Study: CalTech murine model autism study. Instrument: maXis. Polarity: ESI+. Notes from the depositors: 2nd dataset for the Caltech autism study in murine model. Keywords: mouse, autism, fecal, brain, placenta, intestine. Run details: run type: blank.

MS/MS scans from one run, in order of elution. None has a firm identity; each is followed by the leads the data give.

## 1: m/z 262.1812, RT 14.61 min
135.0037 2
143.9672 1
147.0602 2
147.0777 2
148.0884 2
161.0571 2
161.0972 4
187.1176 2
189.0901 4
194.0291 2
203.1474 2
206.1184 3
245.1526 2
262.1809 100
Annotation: Best ion formula, uncertain: C16H24NO2+.

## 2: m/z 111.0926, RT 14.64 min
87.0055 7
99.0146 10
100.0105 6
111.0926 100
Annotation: Best ion formula, uncertain: C6H11N2+. A better scan would help confirm this.

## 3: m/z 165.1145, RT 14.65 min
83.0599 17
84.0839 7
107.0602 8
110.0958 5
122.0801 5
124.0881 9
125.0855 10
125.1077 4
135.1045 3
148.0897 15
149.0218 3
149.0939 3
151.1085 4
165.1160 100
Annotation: Possibly a dimer of the ion at 83.0599. Neutral losses: CH2O to 135.1045. Formula: undetermined. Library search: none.

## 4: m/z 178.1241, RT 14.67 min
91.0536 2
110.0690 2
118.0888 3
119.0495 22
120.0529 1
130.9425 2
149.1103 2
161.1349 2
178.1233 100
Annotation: Composition C11H16NO+; not identified further. A better scan would help confirm this. Estimated probability 0.96.
Peak formulas, by exact mass: 91.0536 C7H7+ (loss of C4H9NO); 119.0495 C8H7O+ (loss of C3H9N); 178.1233 precursor

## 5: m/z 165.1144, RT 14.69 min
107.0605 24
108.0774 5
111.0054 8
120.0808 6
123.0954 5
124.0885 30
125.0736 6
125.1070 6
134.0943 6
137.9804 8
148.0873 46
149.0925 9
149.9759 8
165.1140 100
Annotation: Best ion formula, uncertain: C8H13N4+. A better scan would help confirm this.

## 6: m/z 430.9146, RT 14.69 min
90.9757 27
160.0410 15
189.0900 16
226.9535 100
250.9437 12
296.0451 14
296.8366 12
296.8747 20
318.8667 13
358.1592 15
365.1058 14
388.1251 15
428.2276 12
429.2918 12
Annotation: Likely inorganic or metal-containing ion. A better scan would help confirm this. Estimated probability 0.64.

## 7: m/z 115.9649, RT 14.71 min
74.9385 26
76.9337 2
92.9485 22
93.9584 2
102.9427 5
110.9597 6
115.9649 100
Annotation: Likely inorganic or metal-containing ion. Estimated probability 0.80.

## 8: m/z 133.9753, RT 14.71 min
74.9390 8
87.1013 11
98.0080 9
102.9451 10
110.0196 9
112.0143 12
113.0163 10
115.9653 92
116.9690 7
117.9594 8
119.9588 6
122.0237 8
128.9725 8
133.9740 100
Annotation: Likely inorganic or metal-containing ion. A better scan would help confirm this. Estimated probability 0.78.

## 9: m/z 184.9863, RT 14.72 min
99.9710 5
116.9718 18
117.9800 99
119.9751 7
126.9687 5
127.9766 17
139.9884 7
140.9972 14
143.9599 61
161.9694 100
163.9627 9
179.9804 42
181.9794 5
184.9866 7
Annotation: Likely inorganic or metal-containing ion. Estimated probability 0.80.

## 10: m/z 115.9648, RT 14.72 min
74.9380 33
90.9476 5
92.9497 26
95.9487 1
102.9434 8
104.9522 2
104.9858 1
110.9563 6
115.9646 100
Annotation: Likely inorganic or metal-containing ion. Estimated probability 0.80.

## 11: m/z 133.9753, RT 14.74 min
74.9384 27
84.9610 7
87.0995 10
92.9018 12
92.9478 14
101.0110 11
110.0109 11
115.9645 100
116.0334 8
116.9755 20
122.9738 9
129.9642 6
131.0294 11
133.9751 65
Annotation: Likely inorganic or metal-containing ion. Estimated probability 0.80.

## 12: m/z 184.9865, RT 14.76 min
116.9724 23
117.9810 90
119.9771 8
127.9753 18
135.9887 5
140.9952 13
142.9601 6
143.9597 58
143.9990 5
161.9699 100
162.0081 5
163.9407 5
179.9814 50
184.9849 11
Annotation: Likely inorganic or metal-containing ion. Estimated probability 0.80.

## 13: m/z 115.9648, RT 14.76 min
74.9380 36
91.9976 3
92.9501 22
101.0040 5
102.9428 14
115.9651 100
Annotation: Probably not a sample metabolite as such: nickel adduct ion, NiC2H4NO+. Estimated probability 0.58.

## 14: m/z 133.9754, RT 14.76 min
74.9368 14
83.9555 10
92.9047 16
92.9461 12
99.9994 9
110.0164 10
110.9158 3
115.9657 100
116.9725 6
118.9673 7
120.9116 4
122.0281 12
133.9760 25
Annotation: Likely inorganic or metal-containing ion. A better scan would help confirm this. Estimated probability 0.76.

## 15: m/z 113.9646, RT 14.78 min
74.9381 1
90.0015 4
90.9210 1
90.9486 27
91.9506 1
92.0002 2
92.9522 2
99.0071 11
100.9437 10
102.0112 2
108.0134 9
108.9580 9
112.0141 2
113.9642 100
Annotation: Probably not a sample metabolite as such: iron adduct ion, FeC2H4NO+. Estimated probability 0.96.

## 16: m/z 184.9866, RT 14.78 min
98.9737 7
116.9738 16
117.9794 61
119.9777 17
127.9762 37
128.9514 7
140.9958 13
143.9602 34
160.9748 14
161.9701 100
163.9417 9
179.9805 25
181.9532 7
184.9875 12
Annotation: Likely inorganic or metal-containing ion. Estimated probability 0.80.

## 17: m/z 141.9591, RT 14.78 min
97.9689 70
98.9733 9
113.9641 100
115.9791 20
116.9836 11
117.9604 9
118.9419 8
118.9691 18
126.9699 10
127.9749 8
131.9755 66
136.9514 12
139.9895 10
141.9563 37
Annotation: Likely inorganic or metal-containing ion. Estimated probability 0.80.

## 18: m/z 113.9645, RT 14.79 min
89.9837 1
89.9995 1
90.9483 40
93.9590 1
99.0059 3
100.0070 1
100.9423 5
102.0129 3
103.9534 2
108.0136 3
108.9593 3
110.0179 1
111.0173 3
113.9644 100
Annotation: Likely inorganic or metal-containing ion. Estimated probability 0.80.

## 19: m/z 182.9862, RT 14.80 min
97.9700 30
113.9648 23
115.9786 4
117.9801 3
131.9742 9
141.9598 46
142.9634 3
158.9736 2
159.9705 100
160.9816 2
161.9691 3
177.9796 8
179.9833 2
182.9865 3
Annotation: Likely inorganic or metal-containing ion. Estimated probability 0.80.

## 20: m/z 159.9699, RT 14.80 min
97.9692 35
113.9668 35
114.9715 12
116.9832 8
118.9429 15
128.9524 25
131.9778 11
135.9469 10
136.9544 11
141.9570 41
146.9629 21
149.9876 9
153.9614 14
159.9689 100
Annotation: Likely inorganic or metal-containing ion. Estimated probability 0.80.

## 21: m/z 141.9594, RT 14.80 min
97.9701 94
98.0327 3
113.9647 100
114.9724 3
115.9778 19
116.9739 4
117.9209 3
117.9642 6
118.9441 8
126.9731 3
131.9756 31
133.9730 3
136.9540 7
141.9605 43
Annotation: Likely inorganic or metal-containing ion. Estimated probability 0.80.

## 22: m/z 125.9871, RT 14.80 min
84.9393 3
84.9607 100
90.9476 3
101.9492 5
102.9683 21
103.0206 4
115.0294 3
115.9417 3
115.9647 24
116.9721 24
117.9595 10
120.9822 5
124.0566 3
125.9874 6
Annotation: Likely inorganic or metal-containing ion. Estimated probability 0.80.

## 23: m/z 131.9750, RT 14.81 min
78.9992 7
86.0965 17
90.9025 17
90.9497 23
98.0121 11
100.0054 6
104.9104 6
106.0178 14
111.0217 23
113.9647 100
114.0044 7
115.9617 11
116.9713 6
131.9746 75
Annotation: Likely inorganic or metal-containing ion. Estimated probability 0.80.

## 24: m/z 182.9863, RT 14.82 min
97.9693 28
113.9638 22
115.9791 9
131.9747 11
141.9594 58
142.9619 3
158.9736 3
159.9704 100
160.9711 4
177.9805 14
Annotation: Likely inorganic or metal-containing ion. Estimated probability 0.80.

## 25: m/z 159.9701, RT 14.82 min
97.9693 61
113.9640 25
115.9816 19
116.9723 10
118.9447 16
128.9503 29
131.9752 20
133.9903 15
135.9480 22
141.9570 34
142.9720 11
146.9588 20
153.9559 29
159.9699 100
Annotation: Best ion formula, uncertain: C4H2NO4S+. A better scan would help confirm this.

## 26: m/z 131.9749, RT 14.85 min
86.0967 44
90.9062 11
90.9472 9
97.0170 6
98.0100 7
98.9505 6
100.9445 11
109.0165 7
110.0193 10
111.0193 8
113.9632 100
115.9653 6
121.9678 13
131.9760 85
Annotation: Likely inorganic or metal-containing ion. Estimated probability 0.80.

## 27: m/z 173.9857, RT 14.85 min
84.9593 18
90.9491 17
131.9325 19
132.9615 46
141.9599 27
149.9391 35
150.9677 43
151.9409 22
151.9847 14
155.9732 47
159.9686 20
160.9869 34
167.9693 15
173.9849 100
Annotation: Likely inorganic or metal-containing ion. Estimated probability 0.80.

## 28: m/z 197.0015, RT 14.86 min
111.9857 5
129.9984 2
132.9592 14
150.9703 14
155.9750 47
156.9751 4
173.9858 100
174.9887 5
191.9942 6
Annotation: Likely inorganic or metal-containing ion. Estimated probability 0.80.

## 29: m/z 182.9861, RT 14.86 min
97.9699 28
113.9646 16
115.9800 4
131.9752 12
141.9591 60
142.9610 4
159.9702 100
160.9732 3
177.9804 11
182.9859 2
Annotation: Likely inorganic or metal-containing ion. Estimated probability 0.80.
